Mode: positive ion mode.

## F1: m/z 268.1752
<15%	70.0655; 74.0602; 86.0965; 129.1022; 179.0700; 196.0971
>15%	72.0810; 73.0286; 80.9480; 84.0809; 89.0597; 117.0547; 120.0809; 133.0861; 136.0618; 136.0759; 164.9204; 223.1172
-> Losses from the precursor: C2H7N to 223.1172. Tentative composition C11H26NO6+. (p = 0.81). Elutes at 76 s.

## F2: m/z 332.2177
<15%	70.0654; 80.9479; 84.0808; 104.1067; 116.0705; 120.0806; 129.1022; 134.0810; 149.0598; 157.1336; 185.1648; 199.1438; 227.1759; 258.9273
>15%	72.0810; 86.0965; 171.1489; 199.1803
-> Fragment formulas: 227.1759 C12H23N2O2+, 199.1803 C11H23N2O+, 171.1489 C9H19N2O+, 134.0810 C5H12NO3+, 86.0965 C5H12N+, 72.0810 C4H10N+. Likely formula C15H29N3O5 ([M+H]+, ion C15H30N3O5+). Class: Polypeptides. (p = 0.94). Elutes at 77 s.
Chance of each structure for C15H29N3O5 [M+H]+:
  Ile-Ile-Ser, CCC(C)C(N)C(=O)NC(C(=O)NC(CO)C(=O)O)C(C)CC: 9%
  Ile-Leu-Ser, CCC(C)C(N)C(=O)NC(CC(C)C)C(=O)NC(CO)C(=O)O: 8%
  Leu-Ile-Ser, CCC(C)C(NC(=O)C(N)CC(C)C)C(=O)NC(CO)C(=O)O: 7%
  Leu-Leu-Ser, CC(C)CC(N)C(=O)NC(CC(C)C)C(=O)NC(CO)C(=O)O: 5%
  none of these: 71%

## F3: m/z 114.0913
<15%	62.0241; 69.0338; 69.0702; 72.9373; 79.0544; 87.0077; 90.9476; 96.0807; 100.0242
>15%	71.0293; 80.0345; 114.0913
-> Tentative composition C6H12NO+. Some main peaks are unassigned, so the spectrum may be mixed. Elutes at 79 s.

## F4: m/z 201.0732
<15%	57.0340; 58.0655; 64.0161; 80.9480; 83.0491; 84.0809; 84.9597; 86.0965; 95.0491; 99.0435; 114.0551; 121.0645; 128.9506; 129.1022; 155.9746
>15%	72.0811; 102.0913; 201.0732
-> Likely inorganic or metal-containing ion. A better scan would help confirm this. (p = 0.78). Elutes at 79 s.

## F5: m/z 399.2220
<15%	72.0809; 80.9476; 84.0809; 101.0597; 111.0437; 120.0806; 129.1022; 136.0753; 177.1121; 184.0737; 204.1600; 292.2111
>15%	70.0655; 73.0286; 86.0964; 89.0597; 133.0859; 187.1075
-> Small ions: 89.0597 C4H9O2+, 73.0286 C3H5O2+, 70.0655 C4H8N+. Elutes at 80 s.

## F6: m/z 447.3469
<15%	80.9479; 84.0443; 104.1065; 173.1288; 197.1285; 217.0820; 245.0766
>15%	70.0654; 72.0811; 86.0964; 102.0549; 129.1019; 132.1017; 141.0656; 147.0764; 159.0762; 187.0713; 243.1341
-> Small ions: 102.0549 C4H8NO2+, 86.0964 C5H12N+, 72.0811 C4H10N+. Elutes at 80 s.

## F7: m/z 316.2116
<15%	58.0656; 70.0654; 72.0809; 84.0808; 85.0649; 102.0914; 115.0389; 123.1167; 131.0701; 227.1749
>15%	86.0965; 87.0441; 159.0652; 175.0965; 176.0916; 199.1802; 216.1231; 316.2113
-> Assigned ions: 216.1231 C10H18NO4+, 87.0441 C4H7O2+. Likely formula C16H29NO5 ([M+H]+, ion C16H30NO5+). (p = 0.89). Elutes at 80 s.
Chance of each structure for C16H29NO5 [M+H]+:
  COC(=O)CCC(=O)OCCN1C(C)(C)CC(O)CC1(C)C: 49%
  C=C(CC(=O)OC)OOCCN1C(C)(C)CC(O)CC1(C)C: 6%
  COC(=O)CCC(=O)OCCN1C(C)(C)CCC(O)C1(C)C: 3%
  none of these: 42%

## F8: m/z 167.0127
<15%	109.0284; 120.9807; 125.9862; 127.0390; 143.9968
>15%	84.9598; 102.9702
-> Probably not a sample metabolite as such: calcium adduct ion, CaC5H7N2O2+. (p = 0.61). Elutes at 80 s.

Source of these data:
Source given for the study: environmental samples
Mass spectrometer: Q Exactive
Preparation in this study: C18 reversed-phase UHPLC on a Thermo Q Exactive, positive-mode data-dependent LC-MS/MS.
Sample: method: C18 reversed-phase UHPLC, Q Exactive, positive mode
Study: EMP 500 Metabolomics
